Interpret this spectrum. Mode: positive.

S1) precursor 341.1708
m/z 84.0809 rel 15.7 label C5H10N+;
m/z 86.0965 rel 13.2 label C5H12N+;
m/z 108.0442 rel 9.4 label C6H6NO+;
m/z 126.0545 rel 26.1 label C6H8NO2+;
m/z 166.0494 rel 10.9 label C8H8NO3+ (loss of C8H17NO3);
m/z 297.1426 rel 11.3;
m/z 313.1034 rel 10.8;
m/z 323.1599 rel 100.0 label C16H23N2O5+ (loss of H2O);
m/z 323.1949 rel 9.7;
m/z 341.1693 rel 78.3 label C16H25N2O6+ (precursor)
[M+H]+ of C16H24N2O6; best candidate, uncertain: Miridesap, O=C(O)C1CCCN1C(=O)CCCCC(=O)N1CCCC1C(=O)O. A better scan would help confirm this. (p = 0.52). Observed at 2.2 min.
Ranked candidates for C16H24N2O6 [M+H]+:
Miridesap, O=C(O)C1CCCN1C(=O)CCCCC(=O)N1CCCC1C(=O)O, p=52%
not listed, p=48%

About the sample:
Organism: Mus musculus
Mass spectrometer: Q Exactive
Latitude and longitude as deposited: 42.06 N, 87.67 W
Time: pre sleep deprivation
Treatment: BBS (control)
Extract: methanol-water (1:1)
Strain: C57BL/6N
Material: stool
Method: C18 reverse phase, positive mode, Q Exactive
Sleep: ad libitum
Study: ONR Primary - Stool
Tags: sleep, GNPS, ONR, Stool, Metabolomics
MassIVE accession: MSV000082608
